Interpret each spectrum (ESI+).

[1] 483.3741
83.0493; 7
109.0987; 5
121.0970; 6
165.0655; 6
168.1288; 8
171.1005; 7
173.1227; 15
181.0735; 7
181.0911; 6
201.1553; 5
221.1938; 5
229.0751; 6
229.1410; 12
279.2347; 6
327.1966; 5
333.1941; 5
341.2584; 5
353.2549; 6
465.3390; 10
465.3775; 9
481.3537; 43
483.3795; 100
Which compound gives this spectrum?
Best ion formula, uncertain: C30H52NaO3+. Another ion of the same compound would help confirm this. Elutes at 469 s.

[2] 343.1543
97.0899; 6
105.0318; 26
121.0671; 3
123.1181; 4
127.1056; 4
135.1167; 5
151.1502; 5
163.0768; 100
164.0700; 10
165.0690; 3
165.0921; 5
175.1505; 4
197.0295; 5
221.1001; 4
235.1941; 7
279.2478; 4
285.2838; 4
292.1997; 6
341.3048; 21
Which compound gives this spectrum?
[M+H]+ of C20H22O5, probably Di(propylene glycol) dibenzoate, CC(COCC(C)OC(=O)c1ccccc1)OC(=O)c1ccccc1. This scan alone may not settle the call. Elutes at 468 s.
Structure candidates for C20H22O5 [M+H]+, most likely first: Di(propylene glycol) dibenzoate, CC(COCC(C)OC(=O)c1ccccc1)OC(=O)c1ccccc1: 77%; 2-(2-benzoyloxypropoxy)propyl benzoate, CC(COC(=O)c1ccccc1)OCC(C)OC(=O)c1ccccc1: 3%; not listed: 20%
Peaks: m/z 165.0921 C10H13O2+ (piece *CC(C)OC(=O)c1ccccc1); m/z 163.0768 C10H11O2+ (piece *CC(C)OC(=O)c1ccccc1); m/z 135.1167 C10H15+; m/z 105.0318 C7H5O+ benzoyl

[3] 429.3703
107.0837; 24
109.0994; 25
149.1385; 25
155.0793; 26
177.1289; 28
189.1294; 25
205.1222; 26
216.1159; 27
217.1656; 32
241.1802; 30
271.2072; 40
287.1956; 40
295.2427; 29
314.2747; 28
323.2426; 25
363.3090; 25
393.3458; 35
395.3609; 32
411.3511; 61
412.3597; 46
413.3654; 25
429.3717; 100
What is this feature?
Best ion formula, uncertain: C29H49O2+. This scan alone may not settle the call. Some main peaks are unassigned, so the spectrum may be mixed. Elutes at 455 s.

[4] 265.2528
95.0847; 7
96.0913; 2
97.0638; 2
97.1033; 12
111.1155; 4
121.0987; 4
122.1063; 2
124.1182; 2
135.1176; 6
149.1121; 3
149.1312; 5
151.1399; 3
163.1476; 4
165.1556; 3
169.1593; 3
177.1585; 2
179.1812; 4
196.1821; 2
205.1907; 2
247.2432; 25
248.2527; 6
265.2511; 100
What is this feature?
C18H33O+; most likely C18H34O2 as [M+H-H2O]+. No structure assigned. Elutes at 463 s.
Peaks: m/z 265.2511 C18H33O+ precursor; m/z 247.2432 C18H31+ (loss of H2O); m/z 179.1812 C13H23+ (loss of C5H10O); m/z 169.1593 C11H21O+ (loss of C7H12); m/z 163.1476 C12H19+ (loss of C6H14O); m/z 149.1312 C11H17+ (loss of C7H16O); m/z 135.1176 C10H15+ (loss of C8H18O); m/z 111.1155 C8H15+ (loss of C10H18O); m/z 97.0638 C6H9O+ (loss of C12H24); m/z 95.0847 C7H11+ (loss of C11H22O)

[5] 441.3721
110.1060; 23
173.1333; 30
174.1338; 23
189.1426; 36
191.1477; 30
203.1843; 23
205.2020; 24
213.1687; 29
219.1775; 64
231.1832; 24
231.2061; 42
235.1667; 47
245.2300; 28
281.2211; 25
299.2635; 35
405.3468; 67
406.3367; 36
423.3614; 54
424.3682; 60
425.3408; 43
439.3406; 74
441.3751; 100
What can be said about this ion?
Best ion formula, uncertain: C30H49O2+. Some main peaks are unassigned, so the spectrum may be mixed. Elutes at 455 s.

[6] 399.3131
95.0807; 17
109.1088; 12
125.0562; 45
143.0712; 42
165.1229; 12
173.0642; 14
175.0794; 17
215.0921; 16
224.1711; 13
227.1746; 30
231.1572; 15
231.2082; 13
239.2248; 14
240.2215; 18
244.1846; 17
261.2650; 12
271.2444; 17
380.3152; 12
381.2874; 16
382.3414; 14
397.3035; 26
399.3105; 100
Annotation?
Best ion formula, uncertain: C23H43O5+. This scan alone may not settle the call. Some main peaks are unassigned, so the spectrum may be mixed. Elutes at 464 s.

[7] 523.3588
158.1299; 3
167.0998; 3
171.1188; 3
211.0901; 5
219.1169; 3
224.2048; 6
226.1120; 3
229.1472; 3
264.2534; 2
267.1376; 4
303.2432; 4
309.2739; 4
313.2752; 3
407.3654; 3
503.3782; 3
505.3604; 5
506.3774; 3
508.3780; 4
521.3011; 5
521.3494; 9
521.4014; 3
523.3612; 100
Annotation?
The ion is C28H52NaO7+. Another ion of the same compound would help confirm this. Elutes at 464 s.

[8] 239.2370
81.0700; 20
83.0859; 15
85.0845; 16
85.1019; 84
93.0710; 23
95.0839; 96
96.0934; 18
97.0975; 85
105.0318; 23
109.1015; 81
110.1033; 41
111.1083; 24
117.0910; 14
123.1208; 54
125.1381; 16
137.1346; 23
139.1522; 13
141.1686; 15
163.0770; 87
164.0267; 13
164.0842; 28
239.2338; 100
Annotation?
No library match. No formula scored well. Small ions: 85.1019 C6H13+, 83.0859 C6H11+. Elutes at 458 s.

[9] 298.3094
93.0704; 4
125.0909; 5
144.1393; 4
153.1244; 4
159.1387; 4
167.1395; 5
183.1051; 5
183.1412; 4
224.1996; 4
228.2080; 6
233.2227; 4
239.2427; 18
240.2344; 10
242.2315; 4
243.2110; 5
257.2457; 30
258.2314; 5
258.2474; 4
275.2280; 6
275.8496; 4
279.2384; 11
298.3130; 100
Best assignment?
Best ion formula, uncertain: C19H40NO+. Elutes at 461 s.

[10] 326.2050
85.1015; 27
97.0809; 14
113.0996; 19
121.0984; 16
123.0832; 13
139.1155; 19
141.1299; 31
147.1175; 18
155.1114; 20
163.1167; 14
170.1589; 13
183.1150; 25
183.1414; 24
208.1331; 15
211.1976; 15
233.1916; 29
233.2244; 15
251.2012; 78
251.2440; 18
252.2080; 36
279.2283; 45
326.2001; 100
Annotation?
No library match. No formula scored well. Precursor loses C2H2O3 to 252.2080. Small ions: 147.1175 C11H15+, 85.1015 C6H13+. Elutes at 451 s.

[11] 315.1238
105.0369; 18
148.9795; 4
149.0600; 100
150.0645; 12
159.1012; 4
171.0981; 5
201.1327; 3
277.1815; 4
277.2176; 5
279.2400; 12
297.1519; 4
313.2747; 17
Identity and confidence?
[M+H]+ of C18H18O5, probably Diethylene glycol dibenzoate, O=C(OCCOCCOC(=O)c1ccccc1)c1ccccc1. Elutes at 465 s.
Structure candidates for C18H18O5 [M+H]+, most likely first: Diethylene glycol dibenzoate, O=C(OCCOCCOC(=O)c1ccccc1)c1ccccc1: 86%; not listed: 14%
Peaks: m/z 149.0600 C9H9O2+ (piece *CCOC(=O)c1ccccc1)

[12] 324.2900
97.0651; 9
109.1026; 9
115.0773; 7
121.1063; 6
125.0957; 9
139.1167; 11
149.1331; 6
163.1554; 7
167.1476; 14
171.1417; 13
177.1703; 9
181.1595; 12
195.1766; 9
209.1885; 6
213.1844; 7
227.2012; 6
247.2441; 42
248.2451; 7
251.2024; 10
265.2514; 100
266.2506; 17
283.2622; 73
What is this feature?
Best ion formula, uncertain: C20H38NO2+. Elutes at 463 s.
Peaks: m/z 283.2622 C18H35O2+ (loss of C2H3N); m/z 266.2506 C17H32NO+ (loss of C3H6O); m/z 265.2514 C18H33O+ (loss of C2H5NO); m/z 251.2024 C16H27O2+ (loss of C4H11N); m/z 247.2441 C18H31+ (loss of C2H7NO2); m/z 227.2012 C14H27O2+ (loss of C6H11N); m/z 213.1844 C13H25O2+ (loss of C7H13N); m/z 209.1885 C14H25O+ (loss of C6H13NO); m/z 195.1766 C13H23O+ (loss of C7H15NO); m/z 181.1595 C12H21O+ (loss of C8H17NO); m/z 149.1331 C11H17+ (loss of C9H21NO2); m/z 125.0957 C8H13O+ (loss of C12H25NO); m/z 109.1026 C8H13+; m/z 97.0651 C6H9O+

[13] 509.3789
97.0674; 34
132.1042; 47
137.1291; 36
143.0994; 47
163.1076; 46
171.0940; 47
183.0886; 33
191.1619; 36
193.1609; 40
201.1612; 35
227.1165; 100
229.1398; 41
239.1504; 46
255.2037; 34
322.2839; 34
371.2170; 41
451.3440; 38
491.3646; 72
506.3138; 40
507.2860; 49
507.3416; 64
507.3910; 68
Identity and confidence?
Best ion formula, uncertain: C30H53O6+. This scan alone may not settle the call. Some main peaks are unassigned, so the spectrum may be mixed. Elutes at 469 s.

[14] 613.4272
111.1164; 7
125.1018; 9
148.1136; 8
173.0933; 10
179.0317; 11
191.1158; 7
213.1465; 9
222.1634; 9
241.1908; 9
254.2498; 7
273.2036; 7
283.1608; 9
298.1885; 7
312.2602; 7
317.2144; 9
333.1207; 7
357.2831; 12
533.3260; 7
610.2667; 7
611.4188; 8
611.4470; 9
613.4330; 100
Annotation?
Best ion formula, uncertain: C32H62NaO9+. Another ion of the same compound would help confirm this. Elutes at 462 s.

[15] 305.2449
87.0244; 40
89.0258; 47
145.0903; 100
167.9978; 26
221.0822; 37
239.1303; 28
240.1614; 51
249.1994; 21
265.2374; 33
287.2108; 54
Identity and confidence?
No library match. No formula scored well. Elutes at 465 s.

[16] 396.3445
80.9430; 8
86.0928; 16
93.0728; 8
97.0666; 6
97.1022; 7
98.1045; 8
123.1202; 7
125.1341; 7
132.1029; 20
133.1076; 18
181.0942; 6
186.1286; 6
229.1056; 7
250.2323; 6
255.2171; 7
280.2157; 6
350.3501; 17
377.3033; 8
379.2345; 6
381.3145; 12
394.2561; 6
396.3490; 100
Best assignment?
The ion is C24H46NO3+. This scan alone may not settle the call. Elutes at 461 s.

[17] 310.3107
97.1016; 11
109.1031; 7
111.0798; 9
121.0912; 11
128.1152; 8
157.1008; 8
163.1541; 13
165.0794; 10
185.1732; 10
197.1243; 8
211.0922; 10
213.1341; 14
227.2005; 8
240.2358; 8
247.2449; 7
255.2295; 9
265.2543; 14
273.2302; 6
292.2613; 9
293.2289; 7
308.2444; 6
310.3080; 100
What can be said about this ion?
Best ion formula, uncertain: C20H40NO+. This scan alone may not settle the call. Elutes at 462 s.

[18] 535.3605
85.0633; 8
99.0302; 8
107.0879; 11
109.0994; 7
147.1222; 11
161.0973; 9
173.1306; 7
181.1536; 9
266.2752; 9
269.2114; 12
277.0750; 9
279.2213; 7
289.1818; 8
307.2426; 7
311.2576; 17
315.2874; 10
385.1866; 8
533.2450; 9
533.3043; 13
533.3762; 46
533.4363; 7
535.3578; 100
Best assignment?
Best ion formula, uncertain: C31H51O7+. Elutes at 464 s.

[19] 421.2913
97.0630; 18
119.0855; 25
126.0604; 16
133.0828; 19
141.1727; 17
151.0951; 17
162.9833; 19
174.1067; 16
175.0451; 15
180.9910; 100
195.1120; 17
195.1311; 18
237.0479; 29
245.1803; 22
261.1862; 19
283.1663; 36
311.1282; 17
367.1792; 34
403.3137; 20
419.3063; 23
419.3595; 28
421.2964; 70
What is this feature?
Best ion formula, uncertain: C23H42NaO5+. Another ion of the same compound would help confirm this. Some main peaks are unassigned, so the spectrum may be mixed. Elutes at 464 s.

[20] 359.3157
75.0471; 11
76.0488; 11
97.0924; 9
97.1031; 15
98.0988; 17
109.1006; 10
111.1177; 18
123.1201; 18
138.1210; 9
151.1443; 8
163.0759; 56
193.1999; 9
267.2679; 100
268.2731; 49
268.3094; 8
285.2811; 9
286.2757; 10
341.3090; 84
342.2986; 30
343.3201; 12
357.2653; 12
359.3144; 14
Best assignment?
C21H43O4+; most likely C21H42O4 as [M+H]+. No structure assigned. Elutes at 467 s.

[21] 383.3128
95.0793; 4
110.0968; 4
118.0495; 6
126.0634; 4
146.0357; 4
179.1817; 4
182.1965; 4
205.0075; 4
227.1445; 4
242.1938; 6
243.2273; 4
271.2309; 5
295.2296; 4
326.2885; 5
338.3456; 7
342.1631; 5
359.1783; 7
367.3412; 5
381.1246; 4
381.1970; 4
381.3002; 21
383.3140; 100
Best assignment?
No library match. No formula scored well. Small ions: 118.0495 C4H8NO3+, 110.0968 C7H12N+. Elutes at 462 s.

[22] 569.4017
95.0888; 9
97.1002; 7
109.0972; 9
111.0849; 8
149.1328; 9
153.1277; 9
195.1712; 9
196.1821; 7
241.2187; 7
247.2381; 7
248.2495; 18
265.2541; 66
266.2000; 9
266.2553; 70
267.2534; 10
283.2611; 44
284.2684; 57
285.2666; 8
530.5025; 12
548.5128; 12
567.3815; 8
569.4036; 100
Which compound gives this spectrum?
C30H58NaO8+; most likely C30H58O8 as [M+Na]+. No structure assigned. Another ion of the same compound would help confirm this. Elutes at 462 s.
Peaks: m/z 569.4036 C30H58NaO8+ precursor; m/z 283.2611 C18H35O2+; m/z 265.2541 C18H33O+; m/z 241.2187 C15H29O2+; m/z 195.1712 C11H24NaO+; m/z 153.1277 C10H17O+; m/z 149.1328 C11H17+; m/z 97.1002 C7H13+

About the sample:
Organism: Homo sapiens
Acquired on: maXis
Study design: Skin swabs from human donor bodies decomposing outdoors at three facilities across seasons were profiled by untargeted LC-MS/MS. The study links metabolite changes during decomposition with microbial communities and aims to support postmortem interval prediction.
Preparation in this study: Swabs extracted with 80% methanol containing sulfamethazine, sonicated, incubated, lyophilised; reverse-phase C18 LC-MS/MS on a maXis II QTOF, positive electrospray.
Sample metadata: clinical group: deceased; material: skin swab; extract: 80% methanol; method: reverse phase C18, positive ESI, maXis II; treatment: decomposition of donor body outdoors
Data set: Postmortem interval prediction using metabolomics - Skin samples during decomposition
